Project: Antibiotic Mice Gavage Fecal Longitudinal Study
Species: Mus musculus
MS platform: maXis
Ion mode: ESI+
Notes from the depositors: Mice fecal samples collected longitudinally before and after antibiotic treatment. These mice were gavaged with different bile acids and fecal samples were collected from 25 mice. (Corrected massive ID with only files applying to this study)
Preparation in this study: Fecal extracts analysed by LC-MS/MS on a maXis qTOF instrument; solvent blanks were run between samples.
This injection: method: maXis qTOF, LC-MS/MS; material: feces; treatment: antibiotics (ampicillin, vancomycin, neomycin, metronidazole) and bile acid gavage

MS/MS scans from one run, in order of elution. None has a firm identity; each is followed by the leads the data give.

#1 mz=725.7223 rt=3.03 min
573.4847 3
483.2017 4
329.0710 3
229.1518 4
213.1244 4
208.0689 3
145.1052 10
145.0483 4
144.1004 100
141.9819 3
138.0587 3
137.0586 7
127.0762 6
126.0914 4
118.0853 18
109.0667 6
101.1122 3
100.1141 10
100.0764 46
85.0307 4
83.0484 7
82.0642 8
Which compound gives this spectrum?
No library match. Formula: undetermined. Low-mass fragments fit 118.0853 C5H12NO2+, 83.0484 C5H7O+, 82.0642 C5H8N+.

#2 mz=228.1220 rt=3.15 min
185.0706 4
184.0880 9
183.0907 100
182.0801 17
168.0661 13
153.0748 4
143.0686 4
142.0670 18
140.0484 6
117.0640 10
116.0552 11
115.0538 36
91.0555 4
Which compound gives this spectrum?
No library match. Formula: undetermined. Neutral losses: C2H6O to 182.0801.

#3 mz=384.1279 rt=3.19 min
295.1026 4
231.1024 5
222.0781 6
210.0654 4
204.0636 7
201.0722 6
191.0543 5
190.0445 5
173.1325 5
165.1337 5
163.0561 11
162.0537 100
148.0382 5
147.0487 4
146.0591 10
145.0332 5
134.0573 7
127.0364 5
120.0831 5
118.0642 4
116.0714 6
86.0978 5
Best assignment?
Tentative composition C17H22NO9+.
Annotated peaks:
  204.0636: C11H10NO3+
  191.0543: C7H11O6+
  162.0537: C9H8NO2+
  148.0382: C8H6NO2+
  146.0591: C9H8NO+

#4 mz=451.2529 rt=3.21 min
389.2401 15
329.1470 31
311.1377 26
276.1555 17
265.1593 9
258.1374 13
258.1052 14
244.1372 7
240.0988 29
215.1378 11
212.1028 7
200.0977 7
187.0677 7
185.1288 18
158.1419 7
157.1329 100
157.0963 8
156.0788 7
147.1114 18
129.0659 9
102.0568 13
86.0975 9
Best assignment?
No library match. Formula: undetermined. Low-mass fragments fit 157.1329 C8H17N2O+, 157.0963 C7H13N2O2+, 147.1114 C6H15N2O2+.

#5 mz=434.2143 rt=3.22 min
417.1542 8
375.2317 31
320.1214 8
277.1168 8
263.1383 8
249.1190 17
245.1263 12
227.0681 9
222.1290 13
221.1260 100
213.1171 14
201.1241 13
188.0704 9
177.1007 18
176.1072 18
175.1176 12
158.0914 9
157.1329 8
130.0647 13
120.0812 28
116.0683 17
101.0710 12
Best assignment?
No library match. Formula: undetermined. Low-mass fragments fit 158.0914 C6H12N3O2+, 157.1329 C8H17N2O+, 130.0647 C9H8N+.

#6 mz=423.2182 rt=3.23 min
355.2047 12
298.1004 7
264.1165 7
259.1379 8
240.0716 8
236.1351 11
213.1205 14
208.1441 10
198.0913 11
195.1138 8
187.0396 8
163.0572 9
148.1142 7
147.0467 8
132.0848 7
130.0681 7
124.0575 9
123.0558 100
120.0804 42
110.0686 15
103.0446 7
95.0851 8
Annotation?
Tentative composition C24H28FN4O2+.
Annotated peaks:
  298.1004: C21H13FN+
  264.1165: C18H15FN+
  208.1441: C8H19FN3O2+
  198.0913: C10H13FNO2+
  187.0396: C9H4FN4+
  123.0558: C3H8FN2O2+
  95.0851: C7H11+

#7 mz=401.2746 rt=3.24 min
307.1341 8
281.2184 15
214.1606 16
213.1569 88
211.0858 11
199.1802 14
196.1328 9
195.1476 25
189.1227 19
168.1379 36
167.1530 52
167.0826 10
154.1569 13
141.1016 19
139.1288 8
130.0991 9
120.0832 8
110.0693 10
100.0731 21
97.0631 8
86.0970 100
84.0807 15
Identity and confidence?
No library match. Formula: undetermined. Low-mass fragments fit 167.1530 C10H19N2+, 141.1016 C7H13N2O+, 84.0807 C5H10N+.

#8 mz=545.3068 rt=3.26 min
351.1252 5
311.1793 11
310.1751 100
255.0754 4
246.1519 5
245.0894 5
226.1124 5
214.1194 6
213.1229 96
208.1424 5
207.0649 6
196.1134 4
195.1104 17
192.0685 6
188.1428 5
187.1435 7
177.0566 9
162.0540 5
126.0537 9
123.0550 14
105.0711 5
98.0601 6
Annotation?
Ion C27H41N6O6+, likely [M+H]+ of C27H40N6O6; structure open.
Annotated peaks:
  255.0754: C14H11N2O3+
  226.1124: C5H16N5O5+
  208.1424: C11H18N3O+
  207.0649: C12H7N4+
  195.1104: C8H13N5O+•
  188.1428: C13H18N+
  187.1435: C9H19N2O2+
  162.0540: C9H8NO2+
  126.0537: C6H8NO2+
  123.0550: C6H7N2O+
  98.0601: C5H8NO+
